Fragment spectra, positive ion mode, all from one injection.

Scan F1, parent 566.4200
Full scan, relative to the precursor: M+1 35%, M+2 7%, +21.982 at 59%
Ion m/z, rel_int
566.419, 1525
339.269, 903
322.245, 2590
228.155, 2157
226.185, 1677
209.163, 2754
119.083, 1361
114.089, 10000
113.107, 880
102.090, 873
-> Fragments with one fitting formula: 113.107 C6H13N2+. Retention time: 6.8 min. Energy setting: 43.

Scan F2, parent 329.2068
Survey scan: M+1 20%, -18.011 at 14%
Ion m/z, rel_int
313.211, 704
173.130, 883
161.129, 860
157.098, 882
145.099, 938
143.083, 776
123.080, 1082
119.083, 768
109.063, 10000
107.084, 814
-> Fragments with one fitting formula: 173.130 C13H17+, 145.099 C11H13+, 123.080 C8H11O+. Tentative formulas, best first: C19H30NaO3+ (score 0.22, explains 86%). Retention time: 7.0 min. Energy setting: 24.

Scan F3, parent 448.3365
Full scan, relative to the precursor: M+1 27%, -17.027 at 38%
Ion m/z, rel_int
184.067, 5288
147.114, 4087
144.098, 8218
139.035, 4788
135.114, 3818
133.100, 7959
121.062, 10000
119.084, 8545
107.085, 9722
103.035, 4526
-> Fragments with one fitting formula: 133.100 C10H13+, 119.084 C9H11+, 107.085 C8H11+. Retention time: 8.8 min. Energy setting: 33.4.

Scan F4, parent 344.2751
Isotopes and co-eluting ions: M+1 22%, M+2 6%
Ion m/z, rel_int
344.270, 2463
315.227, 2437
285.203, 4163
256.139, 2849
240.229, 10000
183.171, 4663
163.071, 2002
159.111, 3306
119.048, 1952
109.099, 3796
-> Neutral losses: C3H9N to 285.203. Ion formula C19H38NO4+; adduct and structure open. This scan alone may not settle the call. Much of the strong signal is not assigned to this ion. Retention time: 7.5 min. Energy setting: 25.

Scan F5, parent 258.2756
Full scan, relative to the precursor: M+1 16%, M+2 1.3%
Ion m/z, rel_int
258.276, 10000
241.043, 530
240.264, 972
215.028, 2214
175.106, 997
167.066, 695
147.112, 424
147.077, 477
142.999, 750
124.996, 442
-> No confident match or formula. Retention time: 8.2 min. Energy setting: 18.2.

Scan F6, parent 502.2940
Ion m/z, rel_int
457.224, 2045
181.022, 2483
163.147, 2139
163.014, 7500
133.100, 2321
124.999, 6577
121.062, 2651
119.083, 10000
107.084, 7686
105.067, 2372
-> Fragments with one fitting formula: 163.147 C12H19+, 133.100 C10H13+, 107.084 C8H11+. Retention time: 8.6 min. Energy setting: 38.

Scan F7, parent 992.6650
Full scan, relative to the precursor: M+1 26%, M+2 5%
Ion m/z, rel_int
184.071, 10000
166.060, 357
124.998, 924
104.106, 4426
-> Best ion formula, uncertain: C48H101N2O14P2+. What was isolated is the M+1 isotope of that ion. Estimated probability 0.69. Retention time: 8.6 min. Energy setting: 77.

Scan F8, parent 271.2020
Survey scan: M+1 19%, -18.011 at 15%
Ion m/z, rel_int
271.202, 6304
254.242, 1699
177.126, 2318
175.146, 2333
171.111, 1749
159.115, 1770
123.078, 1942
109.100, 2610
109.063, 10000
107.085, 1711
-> Ion formula C19H27O+; adduct and structure open. This scan alone may not settle the call. Estimated probability 0.92. Retention time: 7.9 min. Energy setting: 19.
Chance of each structure for C19H26O [M+H]+: Androstadienoned, CC12C=CCC1C1CCC3=CC(=O)CCC3(C)C1CC2, p=0.07; CC12CCC(=O)C=C1CCC1C2CCC23CC2CCC13, p=0.04; CC1CC=C2C1CCC1C2CCC2=CC(=O)CCC21C, p=0.04; none of these, p=0.85

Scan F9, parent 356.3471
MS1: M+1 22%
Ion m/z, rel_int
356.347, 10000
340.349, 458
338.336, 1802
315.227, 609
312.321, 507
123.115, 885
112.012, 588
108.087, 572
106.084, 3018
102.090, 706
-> Neutral losses: H2O to 338.336. Fragments with one fitting formula: 123.115 C9H15+. Retention time: 9.1 min. Energy setting: 26.

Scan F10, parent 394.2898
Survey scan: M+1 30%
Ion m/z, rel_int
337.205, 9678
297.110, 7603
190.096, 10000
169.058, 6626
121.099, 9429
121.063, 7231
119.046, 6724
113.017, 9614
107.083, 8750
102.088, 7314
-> Best ion formula, uncertain: C23H40NO4+. This scan alone may not settle the call. Much of the strong signal is not assigned to this ion. Retention time: 7.4 min. Energy setting: 29.

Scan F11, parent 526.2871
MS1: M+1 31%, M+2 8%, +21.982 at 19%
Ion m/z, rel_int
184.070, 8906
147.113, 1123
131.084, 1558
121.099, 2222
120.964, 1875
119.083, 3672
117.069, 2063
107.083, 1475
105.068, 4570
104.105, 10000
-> Fragments with one fitting formula: 131.084 C10H11+, 121.099 C9H13+, 117.069 C9H9+. Retention time: 8.4 min. Energy setting: 40.

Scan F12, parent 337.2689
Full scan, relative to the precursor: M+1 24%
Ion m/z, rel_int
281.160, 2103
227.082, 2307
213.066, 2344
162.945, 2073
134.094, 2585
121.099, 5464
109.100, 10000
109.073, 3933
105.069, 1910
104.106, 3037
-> Fragments with one fitting formula: 121.099 C9H13+, 109.100 C8H13+, 104.106 C5H14NO+. Commonly read as 104.106 (choline), though other structures fit. Retention time: 8.5 min. Energy setting: 25.

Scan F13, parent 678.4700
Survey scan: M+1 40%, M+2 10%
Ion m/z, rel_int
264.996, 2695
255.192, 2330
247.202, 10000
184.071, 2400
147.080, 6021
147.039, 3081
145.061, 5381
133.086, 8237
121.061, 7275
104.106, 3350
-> Fragments with one fitting formula: 104.106 C5H14NO+. Commonly read as 104.106 (choline), though other structures fit. Retention time: 9.1 min. Energy setting: 52.

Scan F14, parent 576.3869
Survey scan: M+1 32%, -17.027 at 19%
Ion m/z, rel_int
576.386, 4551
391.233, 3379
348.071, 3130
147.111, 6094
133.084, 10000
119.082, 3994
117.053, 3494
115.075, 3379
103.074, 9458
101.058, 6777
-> Fragments with one fitting formula: 147.111 C6H15N2O2+, 117.053 C5H9O3+, 115.075 C6H11O2+. Retention time: 7.1 min. Energy setting: 44.

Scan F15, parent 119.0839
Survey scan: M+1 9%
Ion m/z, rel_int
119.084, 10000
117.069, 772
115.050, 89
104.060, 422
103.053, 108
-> Ion formula C9H11+; adduct and structure open. This scan alone may not settle the call. Retention time: 6.9 min. Energy setting: 7.

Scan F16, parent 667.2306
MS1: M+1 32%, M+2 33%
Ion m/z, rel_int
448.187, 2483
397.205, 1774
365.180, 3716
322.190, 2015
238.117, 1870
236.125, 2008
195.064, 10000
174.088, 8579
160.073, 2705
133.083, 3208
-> No annotation. Retention time: 7.4 min. Energy setting: 51.

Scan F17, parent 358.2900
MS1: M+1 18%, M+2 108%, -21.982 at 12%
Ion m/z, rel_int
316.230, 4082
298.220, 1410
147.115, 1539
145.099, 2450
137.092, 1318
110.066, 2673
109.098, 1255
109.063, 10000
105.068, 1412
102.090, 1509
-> Fragments with one fitting formula: 147.115 C11H15+, 145.099 C11H13+. Retention time: 7.3 min. Energy setting: 26.2.

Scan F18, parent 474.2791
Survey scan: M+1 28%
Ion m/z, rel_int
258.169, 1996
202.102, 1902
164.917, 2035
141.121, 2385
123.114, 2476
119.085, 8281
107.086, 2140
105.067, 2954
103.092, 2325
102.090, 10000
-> Fragments with one fitting formula: 119.085 C9H11+. Retention time: 6.8 min. Energy setting: 35.

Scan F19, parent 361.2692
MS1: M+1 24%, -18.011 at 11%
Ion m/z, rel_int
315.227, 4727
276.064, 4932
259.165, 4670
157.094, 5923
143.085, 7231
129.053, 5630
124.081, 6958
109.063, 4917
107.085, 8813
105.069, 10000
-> Neutral losses: C2H6O to 315.227. Fragments with one fitting formula: 143.085 C11H11+, 107.085 C8H11+, 105.069 C8H9+. Retention time: 8.5 min. Energy setting: 26.

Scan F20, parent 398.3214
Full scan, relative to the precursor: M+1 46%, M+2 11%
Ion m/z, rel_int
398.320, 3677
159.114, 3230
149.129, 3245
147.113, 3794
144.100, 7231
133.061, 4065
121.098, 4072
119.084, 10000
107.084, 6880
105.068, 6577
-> Fragments with one fitting formula: 119.084 C9H11+, 107.084 C8H11+. Tentative formulas, best first: C23H44NO4+ (score 0.13, explains 31%). Retention time: 8.2 min. Energy setting: 29.4.

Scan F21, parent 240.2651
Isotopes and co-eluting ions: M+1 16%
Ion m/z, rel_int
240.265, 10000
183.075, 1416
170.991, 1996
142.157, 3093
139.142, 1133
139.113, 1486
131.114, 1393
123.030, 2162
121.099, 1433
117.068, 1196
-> Unassigned. Retention time: 9.5 min. Energy setting: 17.

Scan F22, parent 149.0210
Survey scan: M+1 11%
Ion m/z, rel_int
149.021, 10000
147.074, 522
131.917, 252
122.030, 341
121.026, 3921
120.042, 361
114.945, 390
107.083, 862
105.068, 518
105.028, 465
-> Neutral losses: CO to 121.026. Retention time: 8.3 min. Energy setting: 9.

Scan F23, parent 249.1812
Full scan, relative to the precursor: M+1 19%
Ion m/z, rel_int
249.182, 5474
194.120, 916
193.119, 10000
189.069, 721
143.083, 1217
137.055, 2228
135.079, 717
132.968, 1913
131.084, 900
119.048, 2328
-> Neutral losses: C4H8 to 193.119. Fragments with one fitting formula: 131.084 C10H11+. Retention time: 7.1 min. Energy setting: 17.

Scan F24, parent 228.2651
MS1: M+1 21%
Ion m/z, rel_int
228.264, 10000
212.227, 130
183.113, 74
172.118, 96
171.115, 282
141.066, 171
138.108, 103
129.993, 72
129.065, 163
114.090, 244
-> Unknown. Retention time: 7.4 min. Energy setting: 15.8.

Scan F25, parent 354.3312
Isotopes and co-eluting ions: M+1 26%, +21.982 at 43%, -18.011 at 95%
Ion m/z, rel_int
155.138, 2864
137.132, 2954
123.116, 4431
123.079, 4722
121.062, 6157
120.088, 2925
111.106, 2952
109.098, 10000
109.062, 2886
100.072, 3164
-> Fragments with one fitting formula: 137.132 C10H17+, 123.116 C9H15+. Retention time: 9.5 min. Energy setting: 26.

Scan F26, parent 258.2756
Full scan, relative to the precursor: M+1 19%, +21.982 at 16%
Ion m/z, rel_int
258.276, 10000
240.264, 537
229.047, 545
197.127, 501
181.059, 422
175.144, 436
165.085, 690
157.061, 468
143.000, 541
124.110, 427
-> Neutral losses: H2O to 240.264. Retention time: 7.4 min. Energy setting: 18.2.

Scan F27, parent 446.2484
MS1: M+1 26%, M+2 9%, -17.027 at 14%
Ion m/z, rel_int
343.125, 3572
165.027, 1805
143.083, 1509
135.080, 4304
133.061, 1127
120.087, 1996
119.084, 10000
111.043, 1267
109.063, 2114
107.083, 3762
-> Fragments with one fitting formula: 135.080 C9H11O+, 119.084 C9H11+. Retention time: 7.7 min. Energy setting: 33.

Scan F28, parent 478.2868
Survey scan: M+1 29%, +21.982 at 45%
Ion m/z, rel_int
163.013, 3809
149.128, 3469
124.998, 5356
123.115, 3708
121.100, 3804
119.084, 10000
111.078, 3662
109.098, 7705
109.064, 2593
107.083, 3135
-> Fragments with one fitting formula: 123.115 C9H15+, 121.100 C9H13+, 119.084 C9H11+. Retention time: 8.3 min. Energy setting: 35.8.

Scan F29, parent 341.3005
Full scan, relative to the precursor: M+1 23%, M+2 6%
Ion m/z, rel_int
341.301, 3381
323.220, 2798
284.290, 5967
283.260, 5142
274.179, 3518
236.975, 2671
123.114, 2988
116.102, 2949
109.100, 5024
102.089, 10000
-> Fragments with one fitting formula: 109.100 C8H13+. Retention time: 9.5 min. Energy setting: 25.

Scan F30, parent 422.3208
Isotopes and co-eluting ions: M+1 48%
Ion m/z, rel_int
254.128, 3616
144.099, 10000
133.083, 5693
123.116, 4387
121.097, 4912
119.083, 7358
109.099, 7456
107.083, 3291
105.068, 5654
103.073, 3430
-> Fragments with one fitting formula: 123.116 C9H15+, 109.099 C8H13+. Retention time: 8.4 min. Energy setting: 31.

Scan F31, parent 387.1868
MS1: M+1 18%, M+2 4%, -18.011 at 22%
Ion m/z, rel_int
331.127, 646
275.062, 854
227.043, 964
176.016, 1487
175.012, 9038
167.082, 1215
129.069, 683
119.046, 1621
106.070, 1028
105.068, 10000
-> Fragments with one fitting formula: 129.069 C10H9+, 105.068 C8H9+. Retention time: 7.1 min. Energy setting: 29.

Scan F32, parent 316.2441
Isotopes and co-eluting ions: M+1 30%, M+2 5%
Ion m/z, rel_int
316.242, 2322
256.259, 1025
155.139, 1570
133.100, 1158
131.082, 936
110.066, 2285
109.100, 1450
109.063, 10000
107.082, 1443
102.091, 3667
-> Fragments with one fitting formula: 109.100 C8H13+. Tentative formulas, best first: C17H34NO4+ (score 0.09, explains 41%). Retention time: 6.8 min. Energy setting: 23.

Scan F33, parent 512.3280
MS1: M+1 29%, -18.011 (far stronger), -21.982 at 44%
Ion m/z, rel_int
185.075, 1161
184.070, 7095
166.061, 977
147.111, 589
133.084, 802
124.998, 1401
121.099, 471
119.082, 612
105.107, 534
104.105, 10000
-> A weak lead: LPC 16:0;O, C24H50NO8P, [M+H]+. This scan alone may not settle the call. Estimated probability 0.78. Retention time: 8.5 min. Energy setting: 39.

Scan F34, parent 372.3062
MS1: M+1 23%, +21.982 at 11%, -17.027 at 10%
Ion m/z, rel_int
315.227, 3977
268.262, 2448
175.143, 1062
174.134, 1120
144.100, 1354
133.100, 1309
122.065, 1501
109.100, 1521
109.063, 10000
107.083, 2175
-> Best ion formula, uncertain: C21H42NO4+. This scan alone may not settle the call. Estimated probability 0.85. Retention time: 8.5 min. Energy setting: 27.

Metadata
Organism or sample type: Homo sapiens
Acquired on: Agilent 6550 QTOF
Sample metadata: method: RPLC positive mode; material: follicular fluid; sample source: Follicular fluid; fertility status: Control
Project: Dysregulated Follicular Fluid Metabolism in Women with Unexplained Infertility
